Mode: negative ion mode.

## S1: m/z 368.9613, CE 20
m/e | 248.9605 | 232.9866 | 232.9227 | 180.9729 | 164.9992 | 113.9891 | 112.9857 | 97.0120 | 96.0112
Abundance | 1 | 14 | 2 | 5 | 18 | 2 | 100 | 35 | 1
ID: Likely inorganic or metal-containing ion. (p = 0.80).

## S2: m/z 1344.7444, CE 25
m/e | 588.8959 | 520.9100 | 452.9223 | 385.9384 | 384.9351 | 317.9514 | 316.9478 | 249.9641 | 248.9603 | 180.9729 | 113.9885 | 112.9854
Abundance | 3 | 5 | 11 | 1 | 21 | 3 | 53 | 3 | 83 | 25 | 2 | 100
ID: Probably not a sample metabolite as such: salt cluster ion, C19H6O21F27Na8K2-. (p = 0.54).

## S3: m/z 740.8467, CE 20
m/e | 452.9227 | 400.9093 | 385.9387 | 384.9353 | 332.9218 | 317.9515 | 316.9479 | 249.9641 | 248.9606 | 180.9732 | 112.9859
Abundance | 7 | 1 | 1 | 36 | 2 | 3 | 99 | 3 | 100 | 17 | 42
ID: Probably not a sample metabolite as such: salt cluster ion, C11H11O22Na9K-. (p = 0.82).

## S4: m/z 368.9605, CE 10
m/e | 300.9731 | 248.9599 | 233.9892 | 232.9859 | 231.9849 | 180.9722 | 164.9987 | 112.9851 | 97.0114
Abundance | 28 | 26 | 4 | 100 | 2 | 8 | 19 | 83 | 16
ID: Likely inorganic or metal-containing ion. (p = 0.80).

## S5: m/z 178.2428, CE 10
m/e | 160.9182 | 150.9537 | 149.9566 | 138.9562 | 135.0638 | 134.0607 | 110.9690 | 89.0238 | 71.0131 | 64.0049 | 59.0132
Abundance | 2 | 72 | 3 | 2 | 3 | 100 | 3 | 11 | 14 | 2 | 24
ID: Not annotated.

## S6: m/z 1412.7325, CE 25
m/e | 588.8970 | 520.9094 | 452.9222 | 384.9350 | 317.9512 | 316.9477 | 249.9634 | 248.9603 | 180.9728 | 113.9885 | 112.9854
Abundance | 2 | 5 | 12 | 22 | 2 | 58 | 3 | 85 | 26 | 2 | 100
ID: Probably not a sample metabolite as such: salt cluster ion, C20H2O21ClF30Na10-. (p = 0.56).

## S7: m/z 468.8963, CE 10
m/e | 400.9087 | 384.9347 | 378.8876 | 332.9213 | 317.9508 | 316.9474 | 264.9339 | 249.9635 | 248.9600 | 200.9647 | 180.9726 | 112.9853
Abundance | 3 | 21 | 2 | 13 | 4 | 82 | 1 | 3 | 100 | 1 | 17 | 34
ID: Likely inorganic or metal-containing ion. (p = 0.80).

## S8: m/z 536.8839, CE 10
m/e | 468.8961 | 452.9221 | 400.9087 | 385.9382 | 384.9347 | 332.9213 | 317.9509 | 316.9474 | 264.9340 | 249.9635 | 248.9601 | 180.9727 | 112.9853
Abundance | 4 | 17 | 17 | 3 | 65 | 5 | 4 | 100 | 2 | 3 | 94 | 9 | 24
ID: Likely inorganic or metal-containing ion. (p = 0.80).

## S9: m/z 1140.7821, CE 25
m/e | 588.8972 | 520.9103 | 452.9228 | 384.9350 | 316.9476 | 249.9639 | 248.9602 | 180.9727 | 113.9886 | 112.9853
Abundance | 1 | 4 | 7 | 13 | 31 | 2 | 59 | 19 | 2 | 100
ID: Probably not a sample metabolite as such: salt cluster ion, C16H21O33Na14K2-. (p = 0.56).

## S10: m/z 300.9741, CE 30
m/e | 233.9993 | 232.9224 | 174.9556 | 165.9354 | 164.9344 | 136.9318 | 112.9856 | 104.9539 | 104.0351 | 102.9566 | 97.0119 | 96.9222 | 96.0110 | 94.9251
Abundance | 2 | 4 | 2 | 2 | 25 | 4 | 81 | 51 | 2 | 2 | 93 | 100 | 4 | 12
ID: Likely inorganic or metal-containing ion. (p = 0.80).

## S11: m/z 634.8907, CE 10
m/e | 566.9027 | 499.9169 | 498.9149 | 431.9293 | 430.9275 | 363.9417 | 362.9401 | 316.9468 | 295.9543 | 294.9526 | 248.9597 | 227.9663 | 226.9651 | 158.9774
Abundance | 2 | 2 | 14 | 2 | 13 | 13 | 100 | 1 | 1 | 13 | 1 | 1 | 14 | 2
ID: Likely inorganic or metal-containing ion. (p = 0.80).

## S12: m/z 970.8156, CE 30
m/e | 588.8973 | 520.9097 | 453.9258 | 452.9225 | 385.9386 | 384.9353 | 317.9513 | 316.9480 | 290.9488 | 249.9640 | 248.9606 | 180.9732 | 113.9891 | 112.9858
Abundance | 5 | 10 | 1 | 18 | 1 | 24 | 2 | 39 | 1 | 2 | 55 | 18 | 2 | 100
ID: Probably not a sample metabolite as such: salt cluster ion, C12H16O30SNa13-. (p = 0.52).

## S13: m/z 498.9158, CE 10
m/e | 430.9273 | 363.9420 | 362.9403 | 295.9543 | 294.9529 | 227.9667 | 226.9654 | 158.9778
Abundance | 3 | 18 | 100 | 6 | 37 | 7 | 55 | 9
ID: Likely inorganic or metal-containing ion. (p = 0.65).

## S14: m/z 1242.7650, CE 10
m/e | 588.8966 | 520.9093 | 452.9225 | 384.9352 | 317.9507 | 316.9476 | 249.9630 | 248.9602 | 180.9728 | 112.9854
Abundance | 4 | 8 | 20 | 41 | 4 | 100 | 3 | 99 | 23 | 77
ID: Probably not a sample metabolite as such: salt cluster ion, C16H4O22SF24Na9-. (p = 0.57).

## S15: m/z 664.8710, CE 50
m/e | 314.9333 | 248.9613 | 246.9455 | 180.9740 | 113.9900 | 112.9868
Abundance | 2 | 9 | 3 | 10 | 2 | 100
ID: Likely inorganic or metal-containing ion. (p = 0.65).

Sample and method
Organism listed for the study: Homo sapiens
Data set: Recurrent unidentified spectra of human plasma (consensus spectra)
